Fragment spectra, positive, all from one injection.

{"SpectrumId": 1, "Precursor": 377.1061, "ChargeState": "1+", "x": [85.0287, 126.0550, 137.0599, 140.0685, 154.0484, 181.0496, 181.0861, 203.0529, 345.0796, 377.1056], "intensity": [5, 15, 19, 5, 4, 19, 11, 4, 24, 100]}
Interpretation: Ion formula probably C13H22NaO11+. Another ion of the same compound would help confirm this. Estimated probability 0.73. RT 23 s.
Peaks:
377.1056: C13H22NaO11+ (precursor)
345.0796: C12H18NaO10+
203.0529: C6H12NaO6+
181.0861: C10H13O3+
181.0496: C9H9O4+
137.0599: C8H9O2+
85.0287: C4H5O2+

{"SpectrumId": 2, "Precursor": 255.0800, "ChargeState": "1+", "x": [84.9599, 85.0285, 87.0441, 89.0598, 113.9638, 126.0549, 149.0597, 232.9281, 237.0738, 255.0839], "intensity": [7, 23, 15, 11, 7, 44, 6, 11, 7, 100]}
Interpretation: Formula candidates: C11H15N2O3S+ 0.30. Low-mass fragments fit 89.0598 C4H9O2+, 87.0441 C4H7O2+, 85.0285 C4H5O2+. RT 26 s.

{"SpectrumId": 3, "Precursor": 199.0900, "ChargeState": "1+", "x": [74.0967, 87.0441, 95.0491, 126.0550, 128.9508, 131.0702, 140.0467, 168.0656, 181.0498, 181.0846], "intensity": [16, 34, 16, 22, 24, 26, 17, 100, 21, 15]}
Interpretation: Low-mass fragments fit 74.0967 C4H12N+. RT 28 s.

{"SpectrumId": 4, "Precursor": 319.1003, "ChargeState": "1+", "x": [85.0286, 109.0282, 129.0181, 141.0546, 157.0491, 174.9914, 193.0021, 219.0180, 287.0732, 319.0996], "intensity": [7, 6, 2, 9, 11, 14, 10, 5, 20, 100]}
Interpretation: Ion formula probably C11H20NaO9+. This scan alone may not settle the call. Estimated probability 0.78. RT 23 s.
Peaks:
319.0996: C11H20NaO9+ (precursor)
287.0732: C10H16NaO8+
157.0491: C7H9O4+
141.0546: C7H9O3+
129.0181: C5H5O4+
109.0282: C6H5O2+
85.0286: C4H5O2+

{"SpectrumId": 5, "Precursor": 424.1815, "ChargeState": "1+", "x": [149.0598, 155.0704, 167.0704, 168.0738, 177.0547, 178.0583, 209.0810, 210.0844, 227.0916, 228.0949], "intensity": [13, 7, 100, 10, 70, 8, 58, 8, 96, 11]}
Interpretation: [M+NH4]+ of C17H26O11; a weak lead is COc1cc(C(O)C(CO)OC2OC(CO)C(O)C(O)C2O)cc(OC)c1O or something close to it. Estimated probability 0.51. RT 22 s.
Structure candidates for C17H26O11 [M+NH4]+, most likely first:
COc1cc(C(O)C(O)CO)cc(OC)c1OC1OC(CO)C(O)C(O)C1O 0.15
COc1cc(C(O)C(CO)OC2OC(CO)C(O)C(O)C2O)cc(OC)c1O 0.13
COc1cc(C(OC2OC(CO)C(O)C(O)C2O)C(O)CO)cc(OC)c1O 0.12
COc1cc(C(O)C(O)COC2OC(CO)C(O)C(O)C2O)cc(OC)c1O 0.03
something else 0.57
Peaks:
227.0916: C11H15O5+
209.0810: C11H13O4+
177.0547: C10H9O3+
167.0704: C9H11O3+
155.0704: C8H11O3+
149.0598: C9H9O2+

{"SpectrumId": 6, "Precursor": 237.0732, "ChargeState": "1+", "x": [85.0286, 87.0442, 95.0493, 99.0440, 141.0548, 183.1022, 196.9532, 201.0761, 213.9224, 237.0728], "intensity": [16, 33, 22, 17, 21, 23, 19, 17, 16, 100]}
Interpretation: Low-mass fragments fit 87.0442 C4H7O2+, 85.0286 C4H5O2+. RT 25 s.

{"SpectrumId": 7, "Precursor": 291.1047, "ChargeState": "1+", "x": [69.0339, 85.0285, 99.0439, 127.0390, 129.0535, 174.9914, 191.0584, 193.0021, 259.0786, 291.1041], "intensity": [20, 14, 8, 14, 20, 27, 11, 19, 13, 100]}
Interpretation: Precursor loses CH4O to 259.0786, C6H10O5 to 129.0535. Low-mass fragments fit 85.0285 C4H5O2+, 69.0339 C4H5O+. RT 23 s.

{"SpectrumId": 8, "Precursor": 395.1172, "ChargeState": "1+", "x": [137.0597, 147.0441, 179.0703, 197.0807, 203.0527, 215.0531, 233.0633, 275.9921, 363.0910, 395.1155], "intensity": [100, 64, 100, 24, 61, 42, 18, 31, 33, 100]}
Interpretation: Precursor loses CH4O to 363.0910, C6H10O5 to 233.0633, C6H12O6 to 215.0531. RT 21 s.

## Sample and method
Source: Homo sapiens
Instrument: Q Exactive
Method: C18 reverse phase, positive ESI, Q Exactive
Time: day 5
Material: arm skin swab
Extract: ethanol-water (9:1)
Tags: SEED, untargeted metabolomics, fecal
